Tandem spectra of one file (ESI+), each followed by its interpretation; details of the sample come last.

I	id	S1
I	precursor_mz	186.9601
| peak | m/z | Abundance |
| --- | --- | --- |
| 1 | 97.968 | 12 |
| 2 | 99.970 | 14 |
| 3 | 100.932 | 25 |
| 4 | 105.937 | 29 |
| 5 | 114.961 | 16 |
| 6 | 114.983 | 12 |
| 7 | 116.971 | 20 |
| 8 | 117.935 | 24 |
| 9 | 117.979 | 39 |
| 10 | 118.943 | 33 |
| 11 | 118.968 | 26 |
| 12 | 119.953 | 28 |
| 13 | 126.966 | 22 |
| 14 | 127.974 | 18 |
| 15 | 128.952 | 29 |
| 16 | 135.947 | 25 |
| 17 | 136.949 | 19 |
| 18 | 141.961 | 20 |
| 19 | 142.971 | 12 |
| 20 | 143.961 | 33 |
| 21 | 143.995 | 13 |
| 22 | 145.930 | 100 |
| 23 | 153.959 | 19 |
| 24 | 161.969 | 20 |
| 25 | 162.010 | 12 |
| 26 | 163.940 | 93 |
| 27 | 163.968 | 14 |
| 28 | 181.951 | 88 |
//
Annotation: Likely inorganic or metal-containing ion. (p = 0.80). Retention 598 s.

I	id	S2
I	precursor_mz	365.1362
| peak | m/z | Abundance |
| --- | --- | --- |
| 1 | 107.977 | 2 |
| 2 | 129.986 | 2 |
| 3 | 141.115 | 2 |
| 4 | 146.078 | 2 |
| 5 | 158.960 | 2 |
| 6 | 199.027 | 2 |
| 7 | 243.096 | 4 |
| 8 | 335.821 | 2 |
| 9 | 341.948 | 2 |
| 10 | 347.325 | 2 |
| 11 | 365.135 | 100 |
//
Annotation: Best ion formula, uncertain: C20H22NaO5+. This scan alone may not settle the call. Retention 562 s.

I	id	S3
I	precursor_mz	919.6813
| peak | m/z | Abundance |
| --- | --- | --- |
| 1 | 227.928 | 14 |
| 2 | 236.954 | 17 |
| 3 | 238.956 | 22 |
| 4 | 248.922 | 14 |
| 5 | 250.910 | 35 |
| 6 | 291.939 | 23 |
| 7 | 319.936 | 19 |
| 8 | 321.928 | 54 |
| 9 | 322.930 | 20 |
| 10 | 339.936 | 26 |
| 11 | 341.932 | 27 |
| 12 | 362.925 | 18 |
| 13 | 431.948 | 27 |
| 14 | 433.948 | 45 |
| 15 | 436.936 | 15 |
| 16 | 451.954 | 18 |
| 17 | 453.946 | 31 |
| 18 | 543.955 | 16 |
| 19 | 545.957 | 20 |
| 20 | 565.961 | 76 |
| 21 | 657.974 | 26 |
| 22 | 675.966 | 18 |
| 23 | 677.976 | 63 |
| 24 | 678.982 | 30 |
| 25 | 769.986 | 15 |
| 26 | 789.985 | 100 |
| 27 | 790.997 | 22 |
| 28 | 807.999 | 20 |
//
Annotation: Best ion formula, uncertain: C46H96NO16+. What was isolated is the M+1 isotope of that ion. Retention 490 s.

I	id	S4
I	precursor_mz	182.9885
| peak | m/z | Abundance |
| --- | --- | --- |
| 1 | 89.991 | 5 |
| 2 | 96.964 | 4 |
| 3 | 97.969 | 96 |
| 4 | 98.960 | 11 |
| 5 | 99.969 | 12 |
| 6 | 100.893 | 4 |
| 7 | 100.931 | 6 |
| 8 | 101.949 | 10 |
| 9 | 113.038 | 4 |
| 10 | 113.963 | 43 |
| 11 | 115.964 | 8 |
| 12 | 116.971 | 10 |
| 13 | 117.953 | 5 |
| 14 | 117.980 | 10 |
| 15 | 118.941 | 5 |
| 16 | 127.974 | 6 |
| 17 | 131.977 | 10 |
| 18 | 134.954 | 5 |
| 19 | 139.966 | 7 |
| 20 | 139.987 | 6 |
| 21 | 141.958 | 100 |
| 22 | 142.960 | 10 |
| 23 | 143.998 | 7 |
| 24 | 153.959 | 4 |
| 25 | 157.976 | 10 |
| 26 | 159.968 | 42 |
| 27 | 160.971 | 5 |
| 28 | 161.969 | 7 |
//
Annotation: Likely inorganic or metal-containing ion. (p = 0.80). Retention 597 s.

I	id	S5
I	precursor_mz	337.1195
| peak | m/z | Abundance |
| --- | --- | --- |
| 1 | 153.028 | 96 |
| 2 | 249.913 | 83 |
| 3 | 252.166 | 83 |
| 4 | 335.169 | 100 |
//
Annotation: Best ion formula, uncertain: C16H23ClNaO4+. Another ion of the same compound would help confirm this. Retention 570 s.

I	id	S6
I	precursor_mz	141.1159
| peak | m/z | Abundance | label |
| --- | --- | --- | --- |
| 1 | 98.070 | 8 | C4H8N3+ loss of C2H5N |
| 2 | 112.087 | 53 | C5H10N3+ loss of CH3N |
| 3 | 113.088 | 7 |  |
| 4 | 116.974 | 4 |  |
| 5 | 141.113 | 100 | precursor |
//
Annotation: [M+H]+ of C6H12N4; best candidate, uncertain: Methenamine, C1N2CN3CN1CN(C2)C3. (p = 0.61). Retention 587 s.
Candidates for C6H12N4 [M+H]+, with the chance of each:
  0.61 Methenamine, C1N2CN3CN1CN(C2)C3
  0.07 1,3,5-triazatricyclo[3.3.1.03,7]nonan-7-amine, NC12CN3CN(CN1C3)C2
  0.04 1,3,5,7-tetrazatricyclo[5.1.1.13,5]decane, C1N2CN1CN1CN(C1)C2
  0.28 not listed

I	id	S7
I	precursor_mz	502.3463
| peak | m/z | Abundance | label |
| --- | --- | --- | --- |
| 1 | 107.964 | 7 |  |
| 2 | 130.999 | 6 |  |
| 3 | 141.116 | 9 |  |
| 4 | 178.090 | 8 | C7H16NO2S+ |
| 5 | 185.128 | 7 |  |
| 6 | 195.120 | 13 |  |
| 7 | 196.126 | 7 |  |
| 8 | 249.897 | 7 |  |
| 9 | 361.237 | 8 |  |
| 10 | 361.339 | 6 |  |
| 11 | 389.250 | 6 |  |
| 12 | 405.356 | 100 | C23H49O5+ loss of H3NO3S |
| 13 | 406.359 | 34 |  |
| 14 | 407.342 | 6 |  |
| 15 | 422.382 | 5 |  |
| 16 | 423.391 | 6 |  |
| 17 | 478.182 | 6 |  |
| 18 | 499.377 | 8 |  |
//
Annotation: Best ion formula, uncertain: C23H52NO8S+. (p = 0.67). Retention 478 s.
Candidates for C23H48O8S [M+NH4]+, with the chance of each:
  0.53 CCCCCCCCCCCCCCCOCCOCCOCCOCCOS(=O)(=O)O
  0.47 not listed

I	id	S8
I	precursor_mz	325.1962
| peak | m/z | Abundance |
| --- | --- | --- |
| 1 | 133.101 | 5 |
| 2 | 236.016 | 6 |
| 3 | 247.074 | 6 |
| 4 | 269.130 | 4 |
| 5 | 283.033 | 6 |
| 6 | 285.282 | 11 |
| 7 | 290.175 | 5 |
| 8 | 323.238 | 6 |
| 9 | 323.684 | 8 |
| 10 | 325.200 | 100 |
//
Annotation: The ion is C16H30NaO5+. Another ion of the same compound would help confirm this. Retention 404 s.

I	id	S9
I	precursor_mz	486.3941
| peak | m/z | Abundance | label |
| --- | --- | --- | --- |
| 1 | 101.099 | 92 |  |
| 2 | 105.033 | 68 | C7H5O+ |
| 3 | 128.957 | 76 |  |
| 4 | 158.111 | 84 |  |
| 5 | 173.153 | 88 | C10H21O2+ |
| 6 | 185.136 | 96 |  |
| 7 | 221.142 | 76 |  |
| 8 | 231.197 | 92 |  |
| 9 | 233.177 | 72 |  |
| 10 | 405.339 | 100 |  |
| 11 | 484.336 | 100 |  |
//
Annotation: Best ion formula, uncertain: C31H52NO3+. Another ion of the same compound would help confirm this. (p = 0.60). Retention 481 s.

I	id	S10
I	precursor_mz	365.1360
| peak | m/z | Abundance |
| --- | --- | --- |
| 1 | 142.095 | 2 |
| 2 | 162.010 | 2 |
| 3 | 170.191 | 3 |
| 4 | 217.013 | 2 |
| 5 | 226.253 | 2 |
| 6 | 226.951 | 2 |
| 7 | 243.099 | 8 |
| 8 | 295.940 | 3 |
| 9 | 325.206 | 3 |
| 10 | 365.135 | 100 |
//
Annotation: Best ion formula, uncertain: C20H22NaO5+. This scan alone may not settle the call. Retention 524 s.

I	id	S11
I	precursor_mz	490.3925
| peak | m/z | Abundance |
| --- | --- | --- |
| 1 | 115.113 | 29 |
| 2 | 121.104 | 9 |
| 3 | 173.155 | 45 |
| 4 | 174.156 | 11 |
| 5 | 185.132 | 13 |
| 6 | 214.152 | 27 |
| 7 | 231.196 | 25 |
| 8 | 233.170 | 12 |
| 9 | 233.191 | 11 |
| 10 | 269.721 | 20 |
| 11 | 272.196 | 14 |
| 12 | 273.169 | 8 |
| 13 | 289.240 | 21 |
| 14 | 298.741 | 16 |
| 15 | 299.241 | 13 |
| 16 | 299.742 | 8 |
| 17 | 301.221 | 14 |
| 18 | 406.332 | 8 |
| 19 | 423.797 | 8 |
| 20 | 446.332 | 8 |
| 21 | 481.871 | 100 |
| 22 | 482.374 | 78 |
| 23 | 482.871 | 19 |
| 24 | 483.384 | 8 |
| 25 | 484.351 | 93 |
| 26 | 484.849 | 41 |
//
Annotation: Best ion formula, uncertain: C30H52NO4+. This scan alone may not settle the call. Much of the strong signal is not assigned to this ion. Retention 482 s.

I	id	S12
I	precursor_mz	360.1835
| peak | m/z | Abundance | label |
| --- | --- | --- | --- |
| 1 | 105.032 | 29 | C7H5O+ |
| 2 | 107.968 | 15 |  |
| 3 | 123.943 | 4 |  |
| 4 | 158.968 | 5 |  |
| 5 | 163.076 | 100 | C10H11O2+ |
| 6 | 164.076 | 9 |  |
| 7 | 185.080 | 4 | C9H13O4+ |
| 8 | 190.901 | 5 |  |
| 9 | 192.944 | 12 |  |
| 10 | 226.948 | 4 |  |
| 11 | 254.872 | 5 |  |
| 12 | 256.070 | 4 |  |
| 13 | 321.139 | 5 |  |
//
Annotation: Likely Di(propylene glycol) dibenzoate, CC(COCC(C)OC(=O)c1ccccc1)OC(=O)c1ccccc1 or a close isomer (C20H22O5, [M+NH4]+). (p = 0.79). Retention 586 s.
Candidates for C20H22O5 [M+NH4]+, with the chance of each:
  0.33 Di(propylene glycol) dibenzoate, CC(COCC(C)OC(=O)c1ccccc1)OC(=O)c1ccccc1
  0.14 2-(2-benzoyloxypropoxy)propyl benzoate, CC(COC(=O)c1ccccc1)OCC(C)OC(=O)c1ccccc1
  0.06 2-(1-benzoyloxypropan-2-yloxy)propyl benzoate, CC(COC(=O)c1ccccc1)OC(C)COC(=O)c1ccccc1
  0.04 3-(3-benzoyloxypropoxy)propyl benzoate, O=C(OCCCOCCCOC(=O)c1ccccc1)c1ccccc1
  0.43 not listed

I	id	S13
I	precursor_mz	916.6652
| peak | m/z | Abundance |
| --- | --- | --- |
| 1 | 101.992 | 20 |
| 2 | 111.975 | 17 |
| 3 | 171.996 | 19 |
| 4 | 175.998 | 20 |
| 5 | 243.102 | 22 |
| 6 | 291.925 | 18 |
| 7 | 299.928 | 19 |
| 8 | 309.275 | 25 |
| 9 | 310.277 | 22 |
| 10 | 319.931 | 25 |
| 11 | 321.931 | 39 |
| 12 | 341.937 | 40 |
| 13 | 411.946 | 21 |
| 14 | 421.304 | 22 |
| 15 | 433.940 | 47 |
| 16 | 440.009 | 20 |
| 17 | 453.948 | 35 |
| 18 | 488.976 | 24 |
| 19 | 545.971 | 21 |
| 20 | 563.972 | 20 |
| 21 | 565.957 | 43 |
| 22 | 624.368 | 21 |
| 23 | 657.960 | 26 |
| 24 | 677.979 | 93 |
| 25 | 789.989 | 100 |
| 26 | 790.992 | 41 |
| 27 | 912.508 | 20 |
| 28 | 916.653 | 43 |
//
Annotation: Best ion formula, uncertain: C50H95NO11P+. Another ion of the same compound would help confirm this. Much of the strong signal is not assigned to this ion. Retention 455 s.

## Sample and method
Organism or sample type: Homo sapiens
Mass spectrometer: maXis
Preparation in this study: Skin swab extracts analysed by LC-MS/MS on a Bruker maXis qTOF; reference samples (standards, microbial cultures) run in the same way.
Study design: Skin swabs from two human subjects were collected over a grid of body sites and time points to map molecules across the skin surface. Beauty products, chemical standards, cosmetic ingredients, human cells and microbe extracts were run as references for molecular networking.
Sample: material: skin swab
Dataset: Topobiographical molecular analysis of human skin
